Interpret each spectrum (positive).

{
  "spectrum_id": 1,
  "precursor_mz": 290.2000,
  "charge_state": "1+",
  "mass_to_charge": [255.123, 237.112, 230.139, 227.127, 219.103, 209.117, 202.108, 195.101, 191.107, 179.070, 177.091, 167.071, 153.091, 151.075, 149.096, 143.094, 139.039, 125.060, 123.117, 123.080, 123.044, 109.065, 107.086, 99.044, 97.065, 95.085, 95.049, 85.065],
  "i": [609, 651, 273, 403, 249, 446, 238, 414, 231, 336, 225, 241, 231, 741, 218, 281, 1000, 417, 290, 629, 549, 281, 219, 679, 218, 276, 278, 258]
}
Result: Low-mass fragments fit 123.117 C9H15+, 95.085 C7H11+. Eluted at 106 s.

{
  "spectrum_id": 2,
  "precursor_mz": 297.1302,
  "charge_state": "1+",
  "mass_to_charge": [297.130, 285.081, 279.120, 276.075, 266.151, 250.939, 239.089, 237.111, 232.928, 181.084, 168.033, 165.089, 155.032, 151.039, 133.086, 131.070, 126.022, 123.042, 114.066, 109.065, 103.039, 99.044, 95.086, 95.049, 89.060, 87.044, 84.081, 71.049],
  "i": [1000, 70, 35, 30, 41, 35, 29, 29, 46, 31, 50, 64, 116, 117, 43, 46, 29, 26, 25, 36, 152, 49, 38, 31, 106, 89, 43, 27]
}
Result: Neutral losses: H2O to 279.120, C5H8O4 to 165.089. Low-mass fragments fit 103.039 C4H7O3+, 95.086 C7H11+, 89.060 C4H9O2+, 87.044 C4H7O2+, 84.081 C5H10N+, 71.049 C4H7O+. Possible markers: 89.060 (polyethylene glycol unit), 84.081 (lysine or pipecolate immonium). Eluted at 106 s.

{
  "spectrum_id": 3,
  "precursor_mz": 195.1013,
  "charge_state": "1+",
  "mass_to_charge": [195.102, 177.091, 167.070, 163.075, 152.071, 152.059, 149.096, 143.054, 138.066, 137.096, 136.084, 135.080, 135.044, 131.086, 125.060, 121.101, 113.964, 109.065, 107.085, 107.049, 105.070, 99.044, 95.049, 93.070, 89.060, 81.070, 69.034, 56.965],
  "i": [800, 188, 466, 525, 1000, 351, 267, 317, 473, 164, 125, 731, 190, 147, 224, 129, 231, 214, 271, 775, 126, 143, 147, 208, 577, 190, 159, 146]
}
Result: C11H15O3+; most likely C11H14O3 as [M+H]+. No structure assigned. Estimated probability 0.79. Eluted at 107 s.
Peak assignments: 195.102 = C11H15O3+ precursor; 177.091 = C11H13O2+ (H2O lost); 167.070 = C9H11O3+ (C2H4 lost); 163.075 = C10H11O2+ (CH4O lost); 149.096 = C10H13O+ (CH2O2 lost); 137.096 = C9H13O+ (C2H2O2 lost); 135.080 = C9H11O+ (C2H4O2 lost); 135.044 = C8H7O2+ (C3H8O lost); 131.086 = C10H11+ (CH2O2 + H2O lost); 125.060 = C7H9O2+ (C4H6O lost); 121.101 = C9H13+ (C2H2O3 lost); 109.065 = C7H9O+ (C4H6O2 lost); 107.085 = C8H11+ (C3H4O3 lost); 107.049 = C7H7O+ (C4H8O2 lost); 105.070 = C8H9+ (C3H6O3 lost); 99.044 = C5H7O2+ (C6H8O lost); 95.049 = C6H7O+; 93.070 = C7H9+; 81.070 = C6H9+; 69.034 = C4H5O+

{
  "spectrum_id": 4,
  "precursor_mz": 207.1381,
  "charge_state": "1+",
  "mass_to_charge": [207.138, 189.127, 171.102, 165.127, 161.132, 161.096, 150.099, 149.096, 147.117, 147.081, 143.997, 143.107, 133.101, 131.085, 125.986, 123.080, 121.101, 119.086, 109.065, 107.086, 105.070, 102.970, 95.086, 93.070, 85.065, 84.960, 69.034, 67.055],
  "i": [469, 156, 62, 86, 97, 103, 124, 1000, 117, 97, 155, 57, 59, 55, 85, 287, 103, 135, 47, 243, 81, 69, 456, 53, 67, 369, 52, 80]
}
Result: C13H19O2+; most likely C13H18O2 as [M+H]+. No structure assigned. Estimated probability 0.89. Eluted at 107 s.
Peak assignments: 207.138 = C13H19O2+ precursor; 189.127 = C13H17O+ (H2O lost); 165.127 = C11H17O+ (C2H2O lost); 161.132 = C12H17+ (CH2O2 lost); 161.096 = C11H13O+ (C2H6O lost); 149.096 = C10H13O+ (C3H6O lost); 147.117 = C11H15+ (C2H4O2 lost); 147.081 = C10H11O+ (C3H8O lost); 143.107 = C8H15O2+ (C5H4 lost); 133.101 = C10H13+ (C3H6O2 lost); 131.085 = C10H11+ (C3H8O2 lost); 123.080 = C8H11O+ (C5H8O lost); 121.101 = C9H13+ (C4H6O2 lost); 119.086 = C9H11+ (C4H8O2 lost); 109.065 = C7H9O+ (C6H10O lost); 107.086 = C8H11+; 105.070 = C8H9+; 95.086 = C7H11+; 93.070 = C7H9+; 85.065 = C5H9O+; 69.034 = C4H5O+; 67.055 = C5H7+
Possible structures for C13H18O2 [M+H]+ (probability): 3,5,5-trimethyl-4-[(E)-3-oxobut-1-enyl]cyclohex-3-en-1-one, CC(=O)C=CC1=C(C)CC(=O)CC1(C)C 0.07; 4-Oxo-b-ionone, CC(=O)C=CC1=C(C)C(=O)CCC1(C)C 0.03; none of these 0.90

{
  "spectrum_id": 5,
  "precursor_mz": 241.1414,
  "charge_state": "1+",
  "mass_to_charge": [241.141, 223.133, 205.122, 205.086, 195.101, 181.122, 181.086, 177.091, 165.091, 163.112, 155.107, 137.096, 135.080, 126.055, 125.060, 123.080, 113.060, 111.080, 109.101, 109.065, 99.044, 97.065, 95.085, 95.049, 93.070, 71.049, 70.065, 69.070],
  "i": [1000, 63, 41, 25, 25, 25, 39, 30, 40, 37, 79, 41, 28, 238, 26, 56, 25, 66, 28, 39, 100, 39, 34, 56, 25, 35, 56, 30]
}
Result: Low-mass fragments fit 95.085 C7H11+, 71.049 C4H7O+, 70.065 C4H8N+, 69.070 C5H9+. Possible markers: 70.065 (proline immonium). Eluted at 108 s.

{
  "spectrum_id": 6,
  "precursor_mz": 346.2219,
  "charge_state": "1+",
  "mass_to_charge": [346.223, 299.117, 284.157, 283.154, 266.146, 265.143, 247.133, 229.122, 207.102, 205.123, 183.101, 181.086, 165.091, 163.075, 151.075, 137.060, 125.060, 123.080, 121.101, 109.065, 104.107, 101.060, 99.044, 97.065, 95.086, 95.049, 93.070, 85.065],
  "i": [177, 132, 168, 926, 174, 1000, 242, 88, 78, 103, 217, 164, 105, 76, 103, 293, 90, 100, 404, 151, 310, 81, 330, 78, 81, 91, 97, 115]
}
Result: Best ion formula, uncertain: C17H32NO6+. Estimated probability 0.59. Eluted at 109 s.
Peak assignments: 346.223 = C17H32NO6+ precursor; 283.154 = C15H23O5+ (C2H9NO lost); 265.143 = C15H21O4+ (C2H11NO2 lost); 247.133 = C15H19O3+ (C2H13NO3 lost); 229.122 = C15H17O2+; 183.101 = C10H15O3+; 181.086 = C10H13O3+; 165.091 = C10H13O2+; 163.075 = C10H11O2+; 151.075 = C9H11O2+; 137.060 = C8H9O2+; 125.060 = C7H9O2+; 123.080 = C8H11O+; 121.101 = C9H13+; 109.065 = C7H9O+; 101.060 = C5H9O2+; 99.044 = C5H7O2+; 97.065 = C6H9O+; 95.086 = C7H11+; 95.049 = C6H7O+; 93.070 = C7H9+; 85.065 = C5H9O+

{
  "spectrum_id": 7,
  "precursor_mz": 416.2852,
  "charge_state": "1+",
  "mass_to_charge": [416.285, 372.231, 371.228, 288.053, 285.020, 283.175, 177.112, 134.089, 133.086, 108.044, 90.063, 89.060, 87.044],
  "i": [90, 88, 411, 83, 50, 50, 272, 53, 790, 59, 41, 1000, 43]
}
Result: C18H42NO9+; most likely C18H38O9 as [M+NH4]+. No structure assigned. Class: Organooxygen compounds. Estimated probability 0.84. Eluted at 109 s.
Peak assignments: 416.285 = C18H42NO9+ precursor; 371.228 = C16H35O9+ (C2H7N lost); 283.175 = C12H27O7+; 177.112 = C8H17O4+; 133.086 = C6H13O3+; 89.060 = C4H9O2+; 87.044 = C4H7O2+
Possible structures for C18H38O9 [M+NH4]+ (probability): 3,6,9,12,15,18,21,24-octaoxahexacosan-1-ol, CCOCCOCCOCCOCCOCCOCCOCCOCCO 0.41; none of these 0.59

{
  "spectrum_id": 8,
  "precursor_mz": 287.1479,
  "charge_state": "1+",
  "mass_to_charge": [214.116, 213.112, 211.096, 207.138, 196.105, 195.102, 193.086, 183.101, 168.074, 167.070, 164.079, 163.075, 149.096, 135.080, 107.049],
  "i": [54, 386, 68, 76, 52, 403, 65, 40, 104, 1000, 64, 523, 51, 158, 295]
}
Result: C14H23O6+; most likely C14H22O6 as [M+H]+. No structure assigned. Estimated probability 0.87. Eluted at 109 s.
Peak assignments: 213.112 = C11H17O4+ (C3H6O2 lost); 211.096 = C11H15O4+ (C3H8O2 lost); 207.138 = C13H19O2+ (CH4O4 lost); 195.102 = C11H15O3+ (C3H8O3 lost); 193.086 = C11H13O3+ (C3H10O3 lost); 183.101 = C10H15O3+; 167.070 = C9H11O3+; 149.096 = C10H13O+; 135.080 = C9H11O+; 107.049 = C7H7O+
Possible structures for C14H22O6 [M+H]+ (probability): COc1cc(CCCO)cc(OC)c1OC(CO)CO 0.14; none of these 0.86

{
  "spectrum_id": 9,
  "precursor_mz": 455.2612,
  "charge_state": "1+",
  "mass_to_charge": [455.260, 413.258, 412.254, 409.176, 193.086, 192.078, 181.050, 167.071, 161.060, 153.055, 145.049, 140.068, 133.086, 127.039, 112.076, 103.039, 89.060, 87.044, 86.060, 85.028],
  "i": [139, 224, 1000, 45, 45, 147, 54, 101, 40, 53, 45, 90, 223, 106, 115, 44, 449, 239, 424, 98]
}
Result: Neutral losses: HNCO to 412.254. Low-mass fragments fit 153.055 C8H9O3+, 89.060 C4H9O2+, 87.044 C4H7O2+, 86.060 C4H8NO+, 85.028 C4H5O2+. Possible markers: 89.060 (polyethylene glycol unit). Eluted at 110 s.

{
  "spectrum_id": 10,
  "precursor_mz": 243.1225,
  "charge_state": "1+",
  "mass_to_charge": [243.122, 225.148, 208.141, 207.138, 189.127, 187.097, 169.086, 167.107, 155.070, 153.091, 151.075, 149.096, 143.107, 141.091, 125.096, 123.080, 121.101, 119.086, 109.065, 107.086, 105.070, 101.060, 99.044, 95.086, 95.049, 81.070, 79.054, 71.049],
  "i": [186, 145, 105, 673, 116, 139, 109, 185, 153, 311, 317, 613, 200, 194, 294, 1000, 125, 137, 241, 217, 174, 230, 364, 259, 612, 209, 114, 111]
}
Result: C12H19O5+; most likely C12H18O5 as [M+H]+. No structure assigned. Estimated probability 0.87. Eluted at 110 s.
Peak assignments: 243.122 = C12H19O5+ precursor; 187.097 = C9H15O4+ (C3H4O lost); 169.086 = C9H13O3+ (C3H6O2 lost); 167.107 = C10H15O2+ (C2H4O3 lost); 155.070 = C8H11O3+ (C4H8O2 lost); 153.091 = C9H13O2+ (C3H6O3 lost); 151.075 = C9H11O2+ (C3H8O3 lost); 149.096 = C10H13O+ (C2H6O4 lost); 143.107 = C8H15O2+; 141.091 = C8H13O2+; 125.096 = C8H13O+; 123.080 = C8H11O+; 121.101 = C9H13+; 119.086 = C9H11+; 109.065 = C7H9O+; 107.086 = C8H11+; 105.070 = C8H9+; 101.060 = C5H9O2+; 99.044 = C5H7O2+; 95.086 = C7H11+; 95.049 = C6H7O+; 81.070 = C6H9+; 79.054 = C6H7+; 71.049 = C4H7O+

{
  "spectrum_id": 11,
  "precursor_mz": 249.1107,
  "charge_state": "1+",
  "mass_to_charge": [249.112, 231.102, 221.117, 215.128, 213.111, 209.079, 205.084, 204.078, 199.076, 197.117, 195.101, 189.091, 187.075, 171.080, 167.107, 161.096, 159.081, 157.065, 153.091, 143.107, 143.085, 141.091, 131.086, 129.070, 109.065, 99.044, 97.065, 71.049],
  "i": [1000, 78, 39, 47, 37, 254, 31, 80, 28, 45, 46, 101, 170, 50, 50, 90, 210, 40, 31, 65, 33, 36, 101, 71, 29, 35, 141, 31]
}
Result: The ion is C14H17O4+. Estimated probability 0.91. Eluted at 111 s.
Peak assignments: 249.112 = C14H17O4+ precursor; 231.102 = C14H15O3+ (H2O lost); 221.117 = C13H17O3+ (CO lost); 204.078 = C12H12O3+•; 199.076 = C13H11O2+ (CH6O2 lost); 195.101 = C11H15O3+ (C3H2O lost); 189.091 = C12H13O2+ (C2H4O2 lost); 187.075 = C12H11O2+ (C2H6O2 lost); 171.080 = C12H11O+ (C2H6O3 lost); 167.107 = C10H15O2+ (C4H2O2 lost); 161.096 = C11H13O+ (C3H4O3 lost); 159.081 = C11H11O+ (C3H6O3 lost); 157.065 = C11H9O+ (C3H8O3 lost); 153.091 = C9H13O2+ (C5H4O2 lost); 143.085 = C11H11+; 141.091 = C8H13O2+; 131.086 = C10H11+; 129.070 = C10H9+; 109.065 = C7H9O+; 99.044 = C5H7O2+; 97.065 = C6H9O+; 71.049 = C4H7O+

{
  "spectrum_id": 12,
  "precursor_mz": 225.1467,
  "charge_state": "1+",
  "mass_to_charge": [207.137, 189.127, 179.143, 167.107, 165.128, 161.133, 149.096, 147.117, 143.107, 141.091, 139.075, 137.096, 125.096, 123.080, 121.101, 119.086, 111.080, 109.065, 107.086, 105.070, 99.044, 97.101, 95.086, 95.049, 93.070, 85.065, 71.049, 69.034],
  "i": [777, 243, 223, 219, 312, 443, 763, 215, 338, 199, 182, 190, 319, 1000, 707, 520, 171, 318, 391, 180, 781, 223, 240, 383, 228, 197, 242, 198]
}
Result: C13H21O3+; most likely C13H20O3 as [M+H]+. No structure assigned. Estimated probability 0.89. Eluted at 111 s.
Peak assignments: 207.137 = C13H19O2+ (H2O lost); 189.127 = C13H17O+ (2 H2O lost); 179.143 = C12H19O+ (CH2O2 lost); 167.107 = C10H15O2+ (C3H6O lost); 165.128 = C11H17O+ (C2H4O2 lost); 161.133 = C12H17+ (CH2O2 + H2O lost); 149.096 = C10H13O+ (C3H8O2 lost); 147.117 = C11H15+ (C2H6O3 lost); 143.107 = C8H15O2+ (C5H6O lost); 141.091 = C8H13O2+ (C5H8O lost); 139.075 = C8H11O2+ (C5H10O lost); 137.096 = C9H13O+ (C4H8O2 lost); 125.096 = C8H13O+; 123.080 = C8H11O+; 121.101 = C9H13+; 119.086 = C9H11+; 111.080 = C7H11O+; 109.065 = C7H9O+; 107.086 = C8H11+; 105.070 = C8H9+; 99.044 = C5H7O2+; 97.101 = C7H13+; 95.086 = C7H11+; 95.049 = C6H7O+; 93.070 = C7H9+; 85.065 = C5H9O+; 71.049 = C4H7O+; 69.034 = C4H5O+

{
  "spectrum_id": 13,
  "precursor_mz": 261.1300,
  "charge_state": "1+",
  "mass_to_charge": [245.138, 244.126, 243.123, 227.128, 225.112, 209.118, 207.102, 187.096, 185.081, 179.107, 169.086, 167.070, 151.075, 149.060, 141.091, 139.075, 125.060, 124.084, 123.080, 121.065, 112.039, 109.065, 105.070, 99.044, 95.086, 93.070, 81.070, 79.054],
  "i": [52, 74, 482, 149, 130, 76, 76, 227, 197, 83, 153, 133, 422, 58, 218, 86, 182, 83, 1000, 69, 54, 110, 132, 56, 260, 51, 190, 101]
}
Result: Best ion formula, uncertain: C10H22NaO6+. This ion alone may not settle the call. Estimated probability 0.62. Eluted at 111 s.
Peak assignments: 187.096 = C9H15O4+ (CH7NaO2 lost); 169.086 = C9H13O3+ (CH9NaO3 lost); 151.075 = C9H11O2+; 141.091 = C8H13O2+; 139.075 = C8H11O2+; 125.060 = C7H9O2+; 123.080 = C8H11O+; 121.065 = C8H9O+; 109.065 = C7H9O+; 105.070 = C8H9+; 99.044 = C5H7O2+; 95.086 = C7H11+; 93.070 = C7H9+; 81.070 = C6H9+; 79.054 = C6H7+

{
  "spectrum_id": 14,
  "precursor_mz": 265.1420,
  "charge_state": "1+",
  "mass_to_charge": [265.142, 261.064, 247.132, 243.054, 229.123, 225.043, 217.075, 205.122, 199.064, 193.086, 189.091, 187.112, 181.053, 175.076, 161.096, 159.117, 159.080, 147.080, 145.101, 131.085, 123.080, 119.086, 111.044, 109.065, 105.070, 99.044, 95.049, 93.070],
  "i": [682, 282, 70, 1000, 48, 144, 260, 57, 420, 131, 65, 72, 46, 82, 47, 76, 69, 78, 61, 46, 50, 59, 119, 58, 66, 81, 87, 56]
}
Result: The ion is C15H21O4+. A better scan would help confirm this. Much of the strong signal is not assigned to this ion. Eluted at 112 s.

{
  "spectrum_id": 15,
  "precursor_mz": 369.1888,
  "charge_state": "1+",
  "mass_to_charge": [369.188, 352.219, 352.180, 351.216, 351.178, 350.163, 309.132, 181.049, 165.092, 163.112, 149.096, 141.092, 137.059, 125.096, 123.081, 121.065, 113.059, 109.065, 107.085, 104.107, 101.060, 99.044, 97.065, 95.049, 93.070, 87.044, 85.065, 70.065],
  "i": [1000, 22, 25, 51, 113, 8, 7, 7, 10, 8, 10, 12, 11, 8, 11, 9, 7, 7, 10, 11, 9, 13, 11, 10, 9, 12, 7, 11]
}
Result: Best ion formula, uncertain: C19H29O7+. A better scan would help confirm this. Eluted at 113 s.

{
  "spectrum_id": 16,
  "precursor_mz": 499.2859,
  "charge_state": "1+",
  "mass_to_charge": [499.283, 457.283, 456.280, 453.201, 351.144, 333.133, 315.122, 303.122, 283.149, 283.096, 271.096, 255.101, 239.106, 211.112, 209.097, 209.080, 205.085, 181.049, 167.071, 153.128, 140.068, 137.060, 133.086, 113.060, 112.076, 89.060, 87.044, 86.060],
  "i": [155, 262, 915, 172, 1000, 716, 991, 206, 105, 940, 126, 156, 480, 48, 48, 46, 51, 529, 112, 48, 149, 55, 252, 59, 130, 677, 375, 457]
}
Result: Neutral losses: HNCO to 456.280. Low-mass fragments fit 89.060 C4H9O2+, 87.044 C4H7O2+, 86.060 C4H8NO+. Possible markers: 89.060 (polyethylene glycol unit). Eluted at 113 s.

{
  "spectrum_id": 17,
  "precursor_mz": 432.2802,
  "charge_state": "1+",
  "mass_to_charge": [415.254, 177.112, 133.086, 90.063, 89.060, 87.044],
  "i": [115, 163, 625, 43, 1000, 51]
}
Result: Likely Nonaethylene glycol, OCCOCCOCCOCCOCCOCCOCCOCCOCCO (C18H38O10, [M+NH4]+). Class: Organooxygen compounds. Estimated probability 0.88. Eluted at 113 s.
Peak assignments: 415.254 = C18H39O10+ (NH3 lost); 177.112 = C8H17O4+ (piece *CCOCCOCCOCCO); 133.086 = C6H13O3+ (piece *CCOCCOCCO); 89.060 = C4H9O2+ (piece *CCOCCO); 87.044 = C4H7O2+
Possible structures for C18H38O10 [M+NH4]+ (probability): Nonaethylene glycol, OCCOCCOCCOCCOCCOCCOCCOCCOCCO 0.88; none of these 0.12

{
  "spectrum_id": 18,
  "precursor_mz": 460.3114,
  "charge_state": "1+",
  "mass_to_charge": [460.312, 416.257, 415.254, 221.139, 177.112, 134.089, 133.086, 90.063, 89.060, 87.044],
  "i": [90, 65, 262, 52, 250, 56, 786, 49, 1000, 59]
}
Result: [M+NH4]+ of C20H42O10; best candidate, uncertain: PEG-10EO, CCOCCOCCOCCOCCOCCOCCOCCOCCOCCO. Class: Organooxygen compounds. Estimated probability 0.55. Eluted at 114 s.
Peak assignments: 460.312 = C20H46NO10+ precursor; 415.254 = C18H39O10+ (C2H7N lost); 221.139 = C10H21O5+; 177.112 = C8H17O4+; 133.086 = C6H13O3+; 89.060 = C4H9O2+; 87.044 = C4H7O2+
Possible structures for C20H42O10 [M+NH4]+ (probability): PEG-10EO, CCOCCOCCOCCOCCOCCOCCOCCOCCOCCO 0.55; none of these 0.45

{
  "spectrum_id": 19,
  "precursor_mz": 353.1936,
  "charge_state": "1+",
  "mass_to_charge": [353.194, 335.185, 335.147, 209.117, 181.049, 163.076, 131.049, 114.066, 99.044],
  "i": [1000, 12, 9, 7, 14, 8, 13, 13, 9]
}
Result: Best ion formula, uncertain: C17H30NaO6+. A better scan would help confirm this. Estimated probability 0.81. Eluted at 115 s.
Peak assignments: 353.194 = C17H30NaO6+ precursor; 335.185 = C17H28NaO5+ (H2O lost); 209.117 = C12H17O3+; 181.049 = C9H9O4+; 163.076 = C10H11O2+; 131.049 = C9H7O+; 99.044 = C5H7O2+

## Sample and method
Species: Homo sapiens
Instrument: Q Exactive
Material: oral cavity swab
Extract: ethanol-water (9:1)
Method: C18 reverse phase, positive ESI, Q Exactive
Time: day 5
Keywords: SEED, untargeted metabolomics, fecal
Repository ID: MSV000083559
